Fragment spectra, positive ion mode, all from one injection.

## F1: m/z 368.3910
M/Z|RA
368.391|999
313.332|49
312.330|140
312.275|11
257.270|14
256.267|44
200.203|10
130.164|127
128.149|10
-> Tentative composition C24H50NO+. This scan alone may not settle the call. tR 532 s.

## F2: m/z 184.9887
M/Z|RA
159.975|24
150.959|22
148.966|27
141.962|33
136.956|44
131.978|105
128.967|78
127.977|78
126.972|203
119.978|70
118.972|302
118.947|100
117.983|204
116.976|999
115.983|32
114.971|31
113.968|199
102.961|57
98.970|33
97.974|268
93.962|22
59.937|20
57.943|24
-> Likely inorganic or metal-containing ion. (p = 0.80). tR 587 s.

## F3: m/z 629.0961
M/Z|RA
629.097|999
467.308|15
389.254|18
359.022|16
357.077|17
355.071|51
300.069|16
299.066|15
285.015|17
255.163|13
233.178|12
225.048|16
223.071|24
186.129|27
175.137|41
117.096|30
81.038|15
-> Likely siloxane background ion. This scan alone may not settle the call. (p = 0.91). tR 547 s.

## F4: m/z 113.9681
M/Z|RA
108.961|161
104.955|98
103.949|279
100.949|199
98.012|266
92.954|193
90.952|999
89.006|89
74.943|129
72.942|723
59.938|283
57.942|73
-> Likely inorganic or metal-containing ion. (p = 0.80). tR 587 s.

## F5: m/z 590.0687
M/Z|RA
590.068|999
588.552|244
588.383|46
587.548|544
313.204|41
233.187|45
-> Likely inorganic or metal-containing ion. This scan alone may not settle the call. (p = 0.78). tR 514 s.

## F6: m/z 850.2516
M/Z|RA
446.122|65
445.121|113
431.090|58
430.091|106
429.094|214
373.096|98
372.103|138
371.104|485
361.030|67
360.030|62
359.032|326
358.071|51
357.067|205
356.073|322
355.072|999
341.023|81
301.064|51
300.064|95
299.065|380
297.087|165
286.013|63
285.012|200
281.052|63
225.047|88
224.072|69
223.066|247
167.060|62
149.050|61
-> Likely siloxane background ion. (p = 0.95). tR 538 s.

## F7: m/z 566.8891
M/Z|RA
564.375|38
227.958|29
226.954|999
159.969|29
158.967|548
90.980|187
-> Likely inorganic or metal-containing ion. (p = 0.80). tR 580 s.

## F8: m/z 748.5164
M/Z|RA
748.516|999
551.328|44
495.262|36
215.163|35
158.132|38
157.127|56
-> Tentative composition C39H75NO10P+. tR 511 s.

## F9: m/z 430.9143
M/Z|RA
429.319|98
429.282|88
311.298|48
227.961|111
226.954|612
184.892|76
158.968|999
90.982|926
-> Likely salt cluster ion: C6H6O12Na7+. (p = 0.84). tR 578 s.

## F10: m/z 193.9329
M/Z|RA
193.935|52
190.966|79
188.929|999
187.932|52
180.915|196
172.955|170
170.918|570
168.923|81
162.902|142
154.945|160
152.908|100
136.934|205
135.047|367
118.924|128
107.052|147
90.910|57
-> Likely inorganic or metal-containing ion. (p = 0.80). tR 599 s.

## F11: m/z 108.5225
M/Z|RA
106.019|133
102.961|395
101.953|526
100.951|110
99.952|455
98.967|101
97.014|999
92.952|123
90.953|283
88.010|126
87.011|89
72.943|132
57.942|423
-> Likely inorganic or metal-containing ion. (p = 0.80). tR 585 s.

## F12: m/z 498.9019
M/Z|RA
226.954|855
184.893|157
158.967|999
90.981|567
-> Likely salt cluster ion: C7H3O10F6Na6+. (p = 0.96). tR 580 s.

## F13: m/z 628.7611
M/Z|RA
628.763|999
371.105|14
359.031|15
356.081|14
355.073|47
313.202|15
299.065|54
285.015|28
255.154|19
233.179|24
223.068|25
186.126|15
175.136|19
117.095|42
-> Likely siloxane background ion. This scan alone may not settle the call. (p = 0.93). tR 545 s.

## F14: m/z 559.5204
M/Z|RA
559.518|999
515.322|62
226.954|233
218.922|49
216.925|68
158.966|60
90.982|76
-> Likely inorganic or metal-containing ion. (p = 0.80). tR 575 s.

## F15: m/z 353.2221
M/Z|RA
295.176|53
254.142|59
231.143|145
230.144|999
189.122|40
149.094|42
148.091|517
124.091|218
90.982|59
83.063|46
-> Likely magnesium adduct ion: MgC13H35N3O4S+. This scan alone may not settle the call. (p = 0.61). tR 582 s.

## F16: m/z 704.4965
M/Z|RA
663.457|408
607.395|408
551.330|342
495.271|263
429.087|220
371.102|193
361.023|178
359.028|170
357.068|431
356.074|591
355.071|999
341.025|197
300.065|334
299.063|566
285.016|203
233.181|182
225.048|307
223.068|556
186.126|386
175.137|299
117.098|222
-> Likely siloxane background ion. (p = 0.95). tR 515 s.

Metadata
Source: Staphylococcus aureus
Instrument: maXis
Preparation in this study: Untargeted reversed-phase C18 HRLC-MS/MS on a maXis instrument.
Sample metadata: medium: CA-MHB; method: RP-C18 untargeted HRLC-MS/MS, maXis
Study: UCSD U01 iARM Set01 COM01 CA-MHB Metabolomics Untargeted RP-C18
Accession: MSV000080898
